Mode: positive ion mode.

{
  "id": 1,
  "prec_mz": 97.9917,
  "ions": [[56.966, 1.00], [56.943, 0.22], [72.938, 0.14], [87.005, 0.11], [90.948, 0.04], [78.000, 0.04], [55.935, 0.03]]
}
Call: Reads as inorganic or metal-containing ion. Confidence 0.80. RT = 645 s

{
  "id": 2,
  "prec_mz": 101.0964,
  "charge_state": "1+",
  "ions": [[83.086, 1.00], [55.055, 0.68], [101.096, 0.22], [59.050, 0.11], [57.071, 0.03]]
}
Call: C6H13O+; most likely C6H12O as [M+H]+. No structure assigned. Confidence 0.89. RT = 646 s.
Assigned peaks: 55.055: C4H7+; 59.050: C3H7O+; 83.086: C6H11+; 101.096: precursor
Structure candidates for C6H12O [M+H]+, most likely first: Ethyl isopropyl ketone, CCC(=O)C(C)C (0.12); Methyl isobutyl ketone, CC(=O)CC(C)C (0.03); other (0.85)

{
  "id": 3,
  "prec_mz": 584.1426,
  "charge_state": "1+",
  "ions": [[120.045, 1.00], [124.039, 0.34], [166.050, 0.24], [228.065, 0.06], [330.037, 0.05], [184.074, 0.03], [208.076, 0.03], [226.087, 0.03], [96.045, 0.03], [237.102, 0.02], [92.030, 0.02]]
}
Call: [M+H]+ of C27H26N3O10P; a weak lead is Nc1ccccc1C(=O)OC1C(OP(=O)(O)O)C(O)C(COC(=O)c2cccnc2)OC1n1ccc2ccccc21 or something close to it. Confidence 0.52. RT = 647 s.
Assigned peaks: 120.045: C7H6NO+; 124.039: C6H6NO2+; 166.050: C8H8NO3+; 228.065: C6H15NO6P+; 330.037: C14H8N3O7+
Structure candidates for C27H26N3O10P [M+H]+, most likely first: Nc1ccccc1C(=O)OC1C(OP(=O)(O)O)C(O)C(COC(=O)c2cccnc2)OC1n1ccc2ccccc21 (0.31); Nc1ccccc1C(=O)OCC1OC(n2ccc3ccccc32)C(OC(=O)c2cccnc2)C(OP(=O)(O)O)C1O (0.11); other (0.58)

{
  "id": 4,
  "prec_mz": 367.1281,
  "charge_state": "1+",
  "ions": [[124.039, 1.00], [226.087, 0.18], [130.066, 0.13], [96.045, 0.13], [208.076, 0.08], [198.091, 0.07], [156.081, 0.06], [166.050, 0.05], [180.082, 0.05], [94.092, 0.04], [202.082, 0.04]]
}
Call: Tentative composition C20H19N2O5+. This ion alone may not settle the call. Confidence 0.50. RT = 647 s.
Assigned peaks: 96.045: C5H6NO+; 124.039: C6H6NO2+; 130.066: C9H8N+; 156.081: C11H10N+; 166.050: C8H8NO3+; 180.082: C13H10N+; 208.076: C14H10NO+; 226.087: C14H12NO2+

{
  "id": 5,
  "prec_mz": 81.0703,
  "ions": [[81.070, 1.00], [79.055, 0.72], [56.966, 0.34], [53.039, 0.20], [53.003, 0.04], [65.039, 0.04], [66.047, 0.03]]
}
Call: Losses from the precursor: C2H4 to 53.039. Small ions: 79.055 C6H7+, 65.039 C5H5+. No formula scored well. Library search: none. RT = 647 s

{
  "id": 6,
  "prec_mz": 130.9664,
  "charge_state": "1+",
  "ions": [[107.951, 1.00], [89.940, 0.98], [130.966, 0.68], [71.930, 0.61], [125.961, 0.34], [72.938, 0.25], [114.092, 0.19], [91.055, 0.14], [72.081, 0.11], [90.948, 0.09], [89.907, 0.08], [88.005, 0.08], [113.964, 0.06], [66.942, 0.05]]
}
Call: Reads as inorganic or metal-containing ion. Confidence 0.80. RT = 648 s

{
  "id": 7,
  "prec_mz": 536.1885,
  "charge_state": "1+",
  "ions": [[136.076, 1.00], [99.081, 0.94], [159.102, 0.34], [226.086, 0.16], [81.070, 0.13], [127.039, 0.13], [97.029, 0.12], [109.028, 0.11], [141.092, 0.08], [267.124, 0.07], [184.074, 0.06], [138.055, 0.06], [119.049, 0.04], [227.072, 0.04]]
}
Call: Small ions: 141.092 C8H13O2+, 138.055 C7H8NO2+, 136.076 C8H10NO+, 109.028 C6H5O2+, 99.081 C6H11O+, 97.029 C5H5O2+, 81.070 C6H9+. No formula scored well. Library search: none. RT = 649 s

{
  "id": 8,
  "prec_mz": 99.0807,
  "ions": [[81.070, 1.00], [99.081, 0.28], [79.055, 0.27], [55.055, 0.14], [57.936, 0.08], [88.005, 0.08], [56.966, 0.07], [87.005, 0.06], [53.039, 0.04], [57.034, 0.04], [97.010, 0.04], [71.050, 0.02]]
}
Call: C6H11O+; most likely C6H10O as [M+H]+. No structure assigned. Confidence 0.79. RT = 650 s.
Assigned peaks: 53.039: C4H5+; 55.055: C4H7+; 57.034: C3H5O+; 81.070: C6H9+; 99.081: precursor
Structure candidates for C6H10O [M+H]+, most likely first: Cyclohexanone, O=C1CCCCC1 (0.10); other (0.90)

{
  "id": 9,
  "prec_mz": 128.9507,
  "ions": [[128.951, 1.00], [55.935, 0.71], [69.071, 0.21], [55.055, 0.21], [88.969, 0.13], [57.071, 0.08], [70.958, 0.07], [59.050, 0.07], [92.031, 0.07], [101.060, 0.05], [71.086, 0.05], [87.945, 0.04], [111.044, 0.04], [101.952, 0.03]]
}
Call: No formula scored well. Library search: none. RT = 650 s

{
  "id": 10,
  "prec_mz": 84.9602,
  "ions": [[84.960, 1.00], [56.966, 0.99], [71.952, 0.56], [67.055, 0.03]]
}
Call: Reads as inorganic or metal-containing ion. Confidence 0.80. RT = 650 s

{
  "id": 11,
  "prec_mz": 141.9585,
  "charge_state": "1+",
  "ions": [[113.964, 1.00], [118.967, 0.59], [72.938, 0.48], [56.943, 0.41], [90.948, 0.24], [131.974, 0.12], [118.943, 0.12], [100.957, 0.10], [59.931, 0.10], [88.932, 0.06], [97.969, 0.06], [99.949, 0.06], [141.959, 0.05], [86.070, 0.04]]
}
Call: Reads as inorganic or metal-containing ion. Confidence 0.80. RT = 652 s

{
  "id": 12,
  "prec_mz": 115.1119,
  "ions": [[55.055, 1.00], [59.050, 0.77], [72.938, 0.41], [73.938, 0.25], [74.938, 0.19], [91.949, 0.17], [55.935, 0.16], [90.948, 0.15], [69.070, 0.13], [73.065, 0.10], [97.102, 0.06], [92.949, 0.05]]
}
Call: C7H15O+; most likely C7H14O as [M+H]+. No structure assigned. Confidence 0.85. RT = 652 s.
Assigned peaks: 55.055: C4H7+; 59.050: C3H7O+; 69.070: C5H9+; 73.065: C4H9O+; 97.102: C7H13+
Structure candidates for C7H14O [M+H]+, most likely first: 5-Methyl-2-hexanone, CC(=O)CCC(C)C (0.20); Heptanal, CCCCCCC=O (0.09); 4-methyl-2-hexanone, CCC(C)CC(C)=O (0.06); 3-Heptanone, CCCCC(=O)CC (0.05); 5-Methylhexan-3-one, CCC(=O)CC(C)C (0.03); other (0.57)

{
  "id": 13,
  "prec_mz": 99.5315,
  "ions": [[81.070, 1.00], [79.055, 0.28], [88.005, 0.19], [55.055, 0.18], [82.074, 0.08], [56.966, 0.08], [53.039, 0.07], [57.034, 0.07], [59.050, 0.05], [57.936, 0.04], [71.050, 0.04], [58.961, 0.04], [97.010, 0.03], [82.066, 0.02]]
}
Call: No formula scored well. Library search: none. RT = 652 s

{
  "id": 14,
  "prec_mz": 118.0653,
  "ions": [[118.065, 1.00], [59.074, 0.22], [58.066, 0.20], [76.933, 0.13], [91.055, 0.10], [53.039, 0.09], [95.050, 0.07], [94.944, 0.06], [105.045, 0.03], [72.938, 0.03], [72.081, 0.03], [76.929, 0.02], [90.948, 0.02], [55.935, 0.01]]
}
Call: Composition C8H8N+; not identified further. RT = 654 s

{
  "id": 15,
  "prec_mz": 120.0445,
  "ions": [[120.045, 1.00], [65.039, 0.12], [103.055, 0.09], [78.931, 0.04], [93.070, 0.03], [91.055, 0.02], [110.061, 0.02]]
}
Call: Composition C7H6NO+; not identified further. RT = 654 s

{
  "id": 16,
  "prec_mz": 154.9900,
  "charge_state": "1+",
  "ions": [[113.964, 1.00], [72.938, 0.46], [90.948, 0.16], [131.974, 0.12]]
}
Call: Reads as inorganic or metal-containing ion. Confidence 0.80. RT = 654 s

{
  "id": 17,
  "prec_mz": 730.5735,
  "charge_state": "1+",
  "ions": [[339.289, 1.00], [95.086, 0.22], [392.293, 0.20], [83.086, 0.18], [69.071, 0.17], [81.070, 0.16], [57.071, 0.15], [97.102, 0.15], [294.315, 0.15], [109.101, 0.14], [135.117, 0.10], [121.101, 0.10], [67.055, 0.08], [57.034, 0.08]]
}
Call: Composition C41H81NO7P+; not identified further. Class: Glycerophospholipids. Confidence 1.00. RT = 655 s.
Assigned peaks: 57.034: C3H5O+; 57.071: C4H9+; 67.055: C5H7+; 69.071: C5H9+; 81.070: C6H9+; 83.086: C6H11+; 95.086: C7H11+; 97.102: C7H13+; 109.101: C8H13+; 121.101: C9H13+; 135.117: C10H15+; 392.293: C20H43NO4P+

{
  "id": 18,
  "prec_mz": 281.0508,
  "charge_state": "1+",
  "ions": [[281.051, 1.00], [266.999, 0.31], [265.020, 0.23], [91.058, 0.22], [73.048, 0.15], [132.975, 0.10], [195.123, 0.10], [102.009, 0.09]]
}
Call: Reads as siloxane background ion. Confidence 0.95. RT = 656 s

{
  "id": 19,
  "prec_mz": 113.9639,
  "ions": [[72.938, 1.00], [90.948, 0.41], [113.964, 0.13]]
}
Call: Probably not a sample metabolite as such: iron adduct ion, FeC2H4NO+. Confidence 0.97. RT = 656 s

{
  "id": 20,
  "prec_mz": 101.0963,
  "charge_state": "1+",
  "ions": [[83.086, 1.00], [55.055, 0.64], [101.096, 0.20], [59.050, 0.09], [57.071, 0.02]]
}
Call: C6H13O+; most likely C6H12O as [M+H]+. No structure assigned. Confidence 0.74. RT = 657 s.
Assigned peaks: 55.055: C4H7+; 59.050: C3H7O+; 83.086: C6H11+; 101.096: precursor

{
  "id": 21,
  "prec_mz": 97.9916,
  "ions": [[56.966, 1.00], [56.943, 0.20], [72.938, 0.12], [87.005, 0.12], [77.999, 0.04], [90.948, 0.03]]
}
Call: Reads as inorganic or metal-containing ion. Confidence 0.80. RT = 657 s

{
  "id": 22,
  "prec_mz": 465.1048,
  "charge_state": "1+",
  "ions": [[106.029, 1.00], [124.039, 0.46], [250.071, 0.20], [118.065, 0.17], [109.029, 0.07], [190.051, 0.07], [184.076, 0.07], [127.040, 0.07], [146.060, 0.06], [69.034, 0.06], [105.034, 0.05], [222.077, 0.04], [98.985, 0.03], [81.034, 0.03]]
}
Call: Small ions: 127.040 C6H7O3+, 124.039 C6H6NO2+, 118.065 C8H8N+, 109.029 C6H5O2+. No formula scored well. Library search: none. RT = 658 s

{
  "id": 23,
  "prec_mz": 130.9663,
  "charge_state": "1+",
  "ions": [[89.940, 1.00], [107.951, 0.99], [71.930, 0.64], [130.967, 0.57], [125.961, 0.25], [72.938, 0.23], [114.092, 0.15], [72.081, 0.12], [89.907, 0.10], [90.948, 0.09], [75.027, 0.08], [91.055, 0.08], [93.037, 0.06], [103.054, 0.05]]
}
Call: Reads as inorganic or metal-containing ion. Confidence 0.80. RT = 659 s

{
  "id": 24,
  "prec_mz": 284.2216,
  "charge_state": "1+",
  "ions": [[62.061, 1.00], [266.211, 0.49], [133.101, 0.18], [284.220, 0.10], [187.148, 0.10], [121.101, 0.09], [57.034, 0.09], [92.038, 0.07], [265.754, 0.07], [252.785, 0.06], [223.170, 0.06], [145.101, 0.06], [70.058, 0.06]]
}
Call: C16H30NO3+; most likely C16H29NO3 as [M+H]+. No structure assigned. Class: Organonitrogen compounds. Confidence 0.84. RT = 659 s.
Assigned peaks: 57.034: C3H5O+; 62.061: C2H8NO+; 121.101: C9H13+; 133.101: C10H13+; 145.101: C11H13+; 187.148: C14H19+; 223.170: C14H23O2+; 284.220: precursor

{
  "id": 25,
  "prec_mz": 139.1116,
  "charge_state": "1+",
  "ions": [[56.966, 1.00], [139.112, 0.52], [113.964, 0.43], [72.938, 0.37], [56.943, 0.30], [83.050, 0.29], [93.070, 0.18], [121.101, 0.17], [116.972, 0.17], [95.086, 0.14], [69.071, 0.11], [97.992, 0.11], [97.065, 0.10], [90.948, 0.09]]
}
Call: Composition C9H15O+; not identified further. Much of the strong signal is not assigned to this ion. RT = 660 s

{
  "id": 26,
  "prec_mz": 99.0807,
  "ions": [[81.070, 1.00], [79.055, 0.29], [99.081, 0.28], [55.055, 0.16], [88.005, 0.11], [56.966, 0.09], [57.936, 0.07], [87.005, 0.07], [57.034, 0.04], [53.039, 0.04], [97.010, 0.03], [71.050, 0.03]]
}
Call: C6H11O+; most likely C6H10O as [M+H]+. No structure assigned. Confidence 0.79. RT = 660 s.
Assigned peaks: 55.055: C4H7+; 57.034: C3H5O+; 81.070: C6H9+; 99.081: precursor
Structure candidates for C6H10O [M+H]+, most likely first: Cyclohexanone, O=C1CCCCC1 (0.10); other (0.90)

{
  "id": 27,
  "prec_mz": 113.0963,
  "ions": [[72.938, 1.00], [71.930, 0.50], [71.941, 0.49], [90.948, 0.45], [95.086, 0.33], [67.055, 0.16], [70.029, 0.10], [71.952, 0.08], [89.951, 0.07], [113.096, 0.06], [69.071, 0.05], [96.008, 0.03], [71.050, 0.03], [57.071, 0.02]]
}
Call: Tentative composition C7H13O+. Much of the strong signal is not assigned to this ion. RT = 661 s

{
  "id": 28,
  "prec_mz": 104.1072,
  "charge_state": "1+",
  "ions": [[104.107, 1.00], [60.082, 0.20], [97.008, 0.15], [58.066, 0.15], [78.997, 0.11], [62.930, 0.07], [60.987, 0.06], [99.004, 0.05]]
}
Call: [M]+ of C5H14NO; probably Choline, C[N+](C)(C)CCO or a near isomer. RT = 662 s

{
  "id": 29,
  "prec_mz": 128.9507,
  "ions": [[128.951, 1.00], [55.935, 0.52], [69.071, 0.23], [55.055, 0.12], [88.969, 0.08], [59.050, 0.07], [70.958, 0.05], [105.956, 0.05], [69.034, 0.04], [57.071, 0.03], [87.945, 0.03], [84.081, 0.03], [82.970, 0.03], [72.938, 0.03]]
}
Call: No formula scored well. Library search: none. RT = 662 s

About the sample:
Organism or sample type: Caenorhabditis elegans
Instrument: Q Exactive HF
Preparation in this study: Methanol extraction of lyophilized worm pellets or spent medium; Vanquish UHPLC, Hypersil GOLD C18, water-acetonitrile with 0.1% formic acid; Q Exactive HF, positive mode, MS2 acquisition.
Method: MS2 acquisition: top5
Material: worm body (endo-metabolome)
Genotype: wild type (N2)
Study: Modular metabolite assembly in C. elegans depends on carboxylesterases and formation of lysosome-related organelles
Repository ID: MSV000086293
